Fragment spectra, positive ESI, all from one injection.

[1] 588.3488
91.038;2 <C3H7O3+>|97.028;2|107.084;2|124.038;11 <C6H6NO2+>|127.037;2|
140.106;6 <C8H14NO+>|145.047;2|145.099;3 <C11H13+>|147.115;9 <C11H15+>|159.114;4 <C12H15+>|
160.073;2|161.131;20 <C12H17+>|162.135;2|173.131;3 <C13H17+>|253.192;2|
255.209;58 <C19H27+>|256.212;11|273.219;7 <C19H29O+>|435.270;15 <C25H39O6+>|436.276;4|
574.370;6|588.348;100 <C26H55NO11P+ precursor>
-> Tentative composition C26H55NO11P+. Another ion of the same compound would help confirm this. Estimated probability 0.51. Observed at 4.5 min.

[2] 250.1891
80.049;8 <C5H6N+>|81.044;71 <C4H5N2+>|82.051;3|95.059;30 <C5H7N2+>|107.059;64 <C6H7N2+>|
108.062;4|124.086;24 <C6H10N3+>|125.069;86 <C6H9N2O+>|126.071;3|144.136;3 <C8H18NO+>|
250.189;100 <C14H24N3O+ precursor>
-> Tentative composition C14H24N3O+. Estimated probability 0.75. Observed at 3.9 min.

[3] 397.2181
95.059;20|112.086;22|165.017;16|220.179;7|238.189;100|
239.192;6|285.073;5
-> Unassigned. Observed at 3.9 min.

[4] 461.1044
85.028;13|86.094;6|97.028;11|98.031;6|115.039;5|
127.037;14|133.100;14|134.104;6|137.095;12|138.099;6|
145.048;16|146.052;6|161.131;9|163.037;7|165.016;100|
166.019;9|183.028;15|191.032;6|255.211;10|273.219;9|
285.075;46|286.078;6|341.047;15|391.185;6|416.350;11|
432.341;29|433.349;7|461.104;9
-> Mass differences fit C6H8O6 to 285.075. Fragments with one fitting formula: 86.094 C5H12N+. Ranked ion formulas (unconfirmed): C15H26O14P+ (74% of fragment height). Observed at 4.2 min.

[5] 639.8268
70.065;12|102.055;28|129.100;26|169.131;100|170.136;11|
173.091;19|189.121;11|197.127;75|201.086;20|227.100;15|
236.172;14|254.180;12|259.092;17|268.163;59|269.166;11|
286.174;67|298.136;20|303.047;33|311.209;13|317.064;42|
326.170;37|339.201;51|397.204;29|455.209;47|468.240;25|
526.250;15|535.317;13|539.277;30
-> Fragments with one fitting formula: 102.055 C4H8NO2+, 70.065 C4H8N+. Observed at 3.8 min.

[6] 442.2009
86.096;1|110.070;1|116.071;1 <C5H10NO2+>|120.080;1 <C8H10N+>|137.058;2|
143.118;1|156.074;1|187.152;1|201.052;2|280.149;14 <C13H23NNaO4+>|
281.153;3|290.052;1|305.080;2 <C10H18NaO9+>|306.081;2|307.092;1|
322.162;1|325.106;2|327.140;2|337.106;3|345.149;28|
346.155;3|442.201;100 <C19H33NNaO9+ precursor>
-> C19H33NNaO9+; most likely C19H33NO9 as [M+Na]+. No structure assigned. A better scan would help confirm this. Estimated probability 0.79. Observed at 3.7 min.

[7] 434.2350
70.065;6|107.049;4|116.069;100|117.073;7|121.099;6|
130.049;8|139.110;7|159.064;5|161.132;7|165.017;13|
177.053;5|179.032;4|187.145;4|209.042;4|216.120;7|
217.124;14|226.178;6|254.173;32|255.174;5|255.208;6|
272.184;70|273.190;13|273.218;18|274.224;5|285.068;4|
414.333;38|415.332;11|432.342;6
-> Mass differences fit C6H10O5 to 272.184, C6H12O6 to 254.173. Fragments with one fitting formula: 116.069 C5H10NO2+, 70.065 C4H8N+. Observed at 3.9 min.

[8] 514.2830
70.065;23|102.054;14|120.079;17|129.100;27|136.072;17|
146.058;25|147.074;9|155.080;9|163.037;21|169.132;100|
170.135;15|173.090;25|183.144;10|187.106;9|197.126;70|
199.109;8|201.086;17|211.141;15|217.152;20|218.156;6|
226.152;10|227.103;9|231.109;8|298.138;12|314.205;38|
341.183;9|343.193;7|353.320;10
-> Fragments with one fitting formula: 147.074 C5H11N2O3+, 102.054 C4H8NO2+, 70.065 C4H8N+. Observed at 3.5 min.

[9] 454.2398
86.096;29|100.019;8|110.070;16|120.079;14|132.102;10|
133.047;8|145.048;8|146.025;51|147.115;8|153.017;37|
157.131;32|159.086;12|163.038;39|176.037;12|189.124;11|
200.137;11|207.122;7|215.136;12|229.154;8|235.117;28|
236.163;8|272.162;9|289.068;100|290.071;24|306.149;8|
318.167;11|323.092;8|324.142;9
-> Fragments with one fitting formula: 86.096 C5H12N+. Observed at 3.7 min.

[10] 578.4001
91.039;1 <C3H7O3+>|114.089;3 <C6H12NO+>|124.111;1 <C8H14N+>|126.128;1 <C8H16N+>|127.036;1|
135.113;1|145.047;1 <C6H9O4+>|145.101;1 <C11H13+>|147.115;2 <C11H15+>|159.114;1|
161.131;5 <C12H17+>|173.128;1|255.208;18 <C19H27+>|256.212;4|273.219;4 <C19H29O+>|
308.064;2|325.104;1|351.082;2|388.300;1 <C21H42NO5+>|416.349;1|
422.159;1|435.271;6 <C25H39O6+>|436.273;1|439.180;1|560.391;7 <C33H54NO6+>|
561.391;3|576.384;7|578.400;100 <C33H56NO7+ precursor>
-> [M+H]+ of C33H55NO7; a weak lead is CC1CCC2(NC1)OC1CC3C4CCC5CC(OC6OC(CO)C(O)C(O)C6O)CCC5(C)C4CCC3(C)C1C2C or something close to it. Class: Steroids and steroid derivatives. Estimated probability 0.70. Observed at 4.3 min.
Ranked candidates for C33H55NO7 [M+H]+: CC1CCC2(NC1)OC1CC3C4CCC5CC(OC6OC(CO)C(O)C(O)C6O)CCC5(C)C4CCC3(C)C1C2C 0.70; none of these 0.30

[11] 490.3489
120.080;4|121.064;5 <C8H9O+>|127.037;5 <C6H7O3+>|145.047;8|147.041;5|
147.114;6|161.096;6 <C11H13O+>|161.131;21 <C12H17+>|165.016;4|165.089;7 <C10H13O2+>|
177.053;7 <C10H9O3+>|178.122;4|255.209;16 <C19H27+>|256.212;4|273.218;50 <C19H29O+>|
274.221;10|383.292;31 <C26H39O2+>|384.294;11|401.301;4 <C26H41O3+>|412.317;37 <C27H42NO2+>|
413.320;12|414.334;4 <C27H44NO2+>|430.327;100 <C27H44NO3+>|431.331;35|432.334;4|
472.340;16 <C29H46NO4+>|473.341;7|490.349;47 <C29H48NO5+ precursor>
-> Tentative composition C29H48NO5+. A better scan would help confirm this. Estimated probability 0.57. Observed at 4.3 min.

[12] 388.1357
165.016;100 <C8H5O4+>|166.020;7|183.027;12 <C8H7O5+>|285.072;26 <C16H13O5+>|286.078;4
-> Tentative composition C20H22NO7+. Estimated probability 0.63. Observed at 3.9 min.

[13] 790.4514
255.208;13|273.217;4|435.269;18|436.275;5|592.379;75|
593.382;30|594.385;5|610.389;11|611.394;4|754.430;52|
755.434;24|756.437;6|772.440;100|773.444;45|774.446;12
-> Mass differences fit H2O to 772.440, 2 H2O to 754.430, C6H12O6 to 610.389. Observed at 3.8 min.

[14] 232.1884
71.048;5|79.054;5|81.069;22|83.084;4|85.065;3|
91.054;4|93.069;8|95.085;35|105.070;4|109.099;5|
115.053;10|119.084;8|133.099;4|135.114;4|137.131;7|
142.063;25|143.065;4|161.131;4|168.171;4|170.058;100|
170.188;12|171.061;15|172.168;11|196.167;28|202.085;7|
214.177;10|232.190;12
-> Mass differences fit H2O to 214.177, 2 H2O to 196.167, C2H4O2 to 172.168. Fragments with one fitting formula: 170.188 C11H24N+. Observed at 3.5 min.

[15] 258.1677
70.065;17 <C4H8N+>|83.085;4|91.053;4|98.975;15|105.068;12 <C8H9+>|
107.085;6 <C8H11+>|116.069;100 <C5H10NO2+>|116.987;5|117.070;7|133.064;4|
145.100;4 <C11H13+>|158.999;6|163.110;5 <C11H15O+>|173.013;4|177.002;6|
183.055;4|240.158;7 <C13H22NO3+>
-> C13H24NO4+; most likely C13H23NO4 as [M+H]+. No structure assigned. Class: Carboxylic acids and derivatives. Estimated probability 0.75. Observed at 3.6 min.
Ranked candidates for C13H23NO4 [M+H]+: CCCCCC(O)CC(=O)N1CCCC1C(=O)O (in silico) 0.15; none of these 0.85

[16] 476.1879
109.101;10 <C8H13+>|120.079;31 <C8H10N+>|121.063;20 <C8H9O+>|127.038;14 <C6H7O3+>|129.102;12|
133.099;14 <C10H13+>|137.094;100 <C9H13O+>|138.097;24|145.027;13 <C9H5O2+>|147.077;10|
149.094;11 <C10H13O+>|161.095;15 <C11H13O+>|163.039;10 <C9H7O3+>|165.090;17 <C10H13O2+>|173.132;13 <C13H17+>|
177.053;74 <C10H9O3+>|178.054;8|179.104;34 <C11H15O2+>|207.026;26 <C10H7O5+>|207.098;25 <C12H15O3+>|
207.136;16 <C13H19O2+>|209.149;9|212.096;9|215.136;11|225.108;27|
243.134;12|314.137;35 <C18H20NO4+>|473.160;9
-> C24H30NO9+; most likely C24H29NO9 as [M+H]+. No structure assigned. A better scan would help confirm this. Estimated probability 0.71. Observed at 3.9 min.
Ranked candidates for C24H29NO9 [M+H]+: COc1cc(C=CC(=O)NCCc2ccc(O)cc2)ccc1OC1OC(CO)C(O)C(O)C1O 0.30; N-feruloyl tyramine-4-O-glucoside, COc1cc(C=CC(=O)NCCc2ccc(OC3OC(CO)C(O)C(O)C3O)cc2)ccc1O 0.19; none of these 0.51

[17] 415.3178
119.084;9 <C9H11+>|120.081;7|121.098;11|125.093;12|133.102;7 <C10H13+>|
135.116;6 <C10H15+>|139.111;12 <C9H15O+>|145.097;11|147.118;11 <C11H15+>|149.094;11 <C10H13O+>|
159.114;10|161.132;18 <C12H17+>|162.133;6|167.105;12 <C10H15O2+>|181.121;9 <C11H17O2+>|
215.178;100 <C16H23+>|216.180;12|233.187;16 <C16H25O+>|253.193;18 <C19H25+>|255.208;20 <C19H27+>|
271.203;22 <C19H27O+>|273.219;12 <C19H29O+>|301.177;13 <C19H25O3+>|302.186;8|317.246;13 <C21H33O2+>|
397.307;15 <C27H41O2+>|398.343;8|415.319;97 <C27H43O3+ precursor>
-> Tentative composition C27H43O3+. Estimated probability 0.66. Observed at 4.4 min.
Ranked candidates for C27H42O3 [M+H]+: Pseudodiosgenin, CC1=C(CCC(C)CO)OC2CC3C4CC=C5CC(O)CCC5(C)C4CCC3(C)C12 0.05; 3beta-HYDROXYISOALLOSPIROST-9(11)-ENE, CC1CCC2(OC1)OC1CC3C4CCC5CC(O)CCC5(C)C4=CCC3(C)C1C2C 0.05; none of these 0.90

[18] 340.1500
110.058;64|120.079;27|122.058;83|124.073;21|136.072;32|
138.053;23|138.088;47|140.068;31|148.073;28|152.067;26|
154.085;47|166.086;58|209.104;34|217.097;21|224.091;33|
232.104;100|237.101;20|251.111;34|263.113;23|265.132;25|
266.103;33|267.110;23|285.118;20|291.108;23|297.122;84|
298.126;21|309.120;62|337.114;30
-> Ranked ion formulas (unconfirmed): C15H22N3O6+ (96% of fragment height). Observed at 4.4 min.

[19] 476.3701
131.084;5 <C10H11+>|140.105;4|147.115;4|149.095;18 <C10H13O+>|159.115;3|
161.131;23 <C12H17+>|162.130;4|163.110;10 <C11H15O+>|255.208;23 <C19H27+>|256.212;4|
273.219;81 <C19H29O+>|274.223;15|385.307;25 <C26H41O2+>|386.310;7|396.323;16 <C27H42NO+>|
397.318;6|414.333;100 <C27H44NO2+>|415.337;29|416.338;4|456.343;12|
457.348;4|474.354;34|476.365;3
-> Tentative composition C29H50NO4+. Estimated probability 0.54. Observed at 4.3 min.

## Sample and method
Source given for the study: food metagenome
Acquired on: maXis
Material: food
Method: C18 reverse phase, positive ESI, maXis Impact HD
Extract: ethanol-water
Title: GFOP - Food - Plate1-26;28
Repository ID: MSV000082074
